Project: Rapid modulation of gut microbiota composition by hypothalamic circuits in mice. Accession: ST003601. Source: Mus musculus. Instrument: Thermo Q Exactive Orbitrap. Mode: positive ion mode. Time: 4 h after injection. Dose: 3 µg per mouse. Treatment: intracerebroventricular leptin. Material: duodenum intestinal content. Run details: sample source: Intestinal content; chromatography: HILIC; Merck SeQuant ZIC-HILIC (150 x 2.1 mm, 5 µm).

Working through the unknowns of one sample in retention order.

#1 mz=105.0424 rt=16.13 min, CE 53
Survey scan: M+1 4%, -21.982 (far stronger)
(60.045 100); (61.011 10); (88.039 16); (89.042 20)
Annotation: Tentative composition C4H6N2Na+. Another ion of the same compound would help confirm this. Much of the strong signal is not assigned to this ion.

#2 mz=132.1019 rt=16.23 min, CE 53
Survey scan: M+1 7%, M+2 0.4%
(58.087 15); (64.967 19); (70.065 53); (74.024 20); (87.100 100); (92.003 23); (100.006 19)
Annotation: Likely formula C6H13NO2 ([M+H]+, ion C6H14NO2+). Much of the strong signal is not assigned to this ion.

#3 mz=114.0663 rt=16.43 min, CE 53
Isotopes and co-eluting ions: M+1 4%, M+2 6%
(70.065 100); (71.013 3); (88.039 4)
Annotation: Likely formula C4H7N3O ([M+H]+, ion C4H8N3O+).

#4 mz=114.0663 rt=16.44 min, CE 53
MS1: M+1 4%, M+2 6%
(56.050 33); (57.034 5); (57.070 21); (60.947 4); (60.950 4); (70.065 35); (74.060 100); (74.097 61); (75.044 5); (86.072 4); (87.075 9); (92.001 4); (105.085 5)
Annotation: The ion is C4H8N3O+. A better scan would help confirm this.
Annotated peaks: 86.072 = C3H8N3+ loss of CO | 74.060 = C3H8NO+ loss of CN2 | 57.034 = C3H5O+ loss of CH3N3 | 56.050 = C3H6N+ loss of CH2N2O

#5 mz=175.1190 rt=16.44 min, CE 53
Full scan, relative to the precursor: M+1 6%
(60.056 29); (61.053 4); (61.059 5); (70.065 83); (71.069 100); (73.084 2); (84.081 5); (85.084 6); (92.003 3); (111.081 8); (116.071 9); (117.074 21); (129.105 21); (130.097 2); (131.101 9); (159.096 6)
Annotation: The ion is C6H15N4O2+. Much of the strong signal is not assigned to this ion.

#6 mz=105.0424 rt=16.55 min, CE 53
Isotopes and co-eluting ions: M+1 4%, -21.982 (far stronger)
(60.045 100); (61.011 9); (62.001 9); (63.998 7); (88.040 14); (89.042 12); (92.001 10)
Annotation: Tentative composition C4H6N2Na+. A better scan would help confirm this. Much of the strong signal is not assigned to this ion.

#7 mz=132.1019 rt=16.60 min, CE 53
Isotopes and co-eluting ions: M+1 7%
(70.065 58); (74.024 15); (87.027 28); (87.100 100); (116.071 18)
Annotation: The ion is C6H14NO2+. Much of the strong signal is not assigned to this ion.

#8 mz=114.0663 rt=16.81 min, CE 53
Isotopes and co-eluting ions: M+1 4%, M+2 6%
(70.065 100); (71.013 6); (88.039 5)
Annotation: The ion is C4H8N3O+. Possibly formed in the source.

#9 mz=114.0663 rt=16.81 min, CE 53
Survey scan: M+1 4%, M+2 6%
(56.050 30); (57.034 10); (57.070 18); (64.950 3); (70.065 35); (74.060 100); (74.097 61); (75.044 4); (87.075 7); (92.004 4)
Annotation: Likely formula C4H7N3O ([M+H]+, ion C4H8N3O+). A better scan would help confirm this.
Annotated peaks: 74.060 = C3H8NO+ loss of CN2 | 57.034 = C3H5O+ loss of CH3N3 | 56.050 = C3H6N+ loss of CH2N2O

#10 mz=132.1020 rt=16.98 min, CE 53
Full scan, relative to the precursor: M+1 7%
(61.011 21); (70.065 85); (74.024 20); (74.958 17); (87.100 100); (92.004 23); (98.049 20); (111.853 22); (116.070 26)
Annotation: Likely formula C6H13NO2 ([M+H]+, ion C6H14NO2+). Much of the strong signal is not assigned to this ion.

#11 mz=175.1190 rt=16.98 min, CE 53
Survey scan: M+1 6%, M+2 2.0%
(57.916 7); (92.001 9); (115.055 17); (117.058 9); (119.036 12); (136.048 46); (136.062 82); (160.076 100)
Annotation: The ion is C6H15N4O2+. A better scan would help confirm this. Much of the strong signal is not assigned to this ion.

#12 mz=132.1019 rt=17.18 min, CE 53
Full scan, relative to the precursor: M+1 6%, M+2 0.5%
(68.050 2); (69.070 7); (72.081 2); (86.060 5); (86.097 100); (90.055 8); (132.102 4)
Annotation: [M+H]+ of C6H13NO2; a weak lead is Leucine, CC(C)CC(N)C(=O)O or something close to it. Likely class: Carboxylic acids and derivatives.
Annotated peaks: 132.102 = precursor | 90.055 = C3H8NO2+ loss of C3H6 | 86.097 = C5H12N+ loss of CH2O2 | 86.060 = C4H8NO+ loss of C2H6O | 69.070 = C5H9+ loss of CH5NO2
Possible structures for C6H13NO2 [M+H]+ (probability): Leucine, CC(C)CC(N)C(=O)O, p=0.55 | Isoleucine, CCC(C)C(N)C(=O)O, p=0.06 | something else, p=0.39

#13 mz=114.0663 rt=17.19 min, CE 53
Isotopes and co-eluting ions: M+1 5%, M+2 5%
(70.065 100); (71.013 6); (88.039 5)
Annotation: The ion is C4H8N3O+. Possibly formed in the source.

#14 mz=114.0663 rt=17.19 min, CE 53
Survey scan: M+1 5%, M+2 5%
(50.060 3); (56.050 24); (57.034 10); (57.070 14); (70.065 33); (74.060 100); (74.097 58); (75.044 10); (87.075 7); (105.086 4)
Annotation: The ion is C4H8N3O+. A better scan would help confirm this.
Annotated peaks: 74.060 = C3H8NO+ loss of CN2 | 57.034 = C3H5O+ loss of CH3N3 | 56.050 = C3H6N+ loss of CH2N2O

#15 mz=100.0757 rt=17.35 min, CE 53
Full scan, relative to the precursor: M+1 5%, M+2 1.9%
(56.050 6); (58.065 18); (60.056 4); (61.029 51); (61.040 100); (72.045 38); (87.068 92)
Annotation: The ion is C5H10NO+. Much of the strong signal is not assigned to this ion.
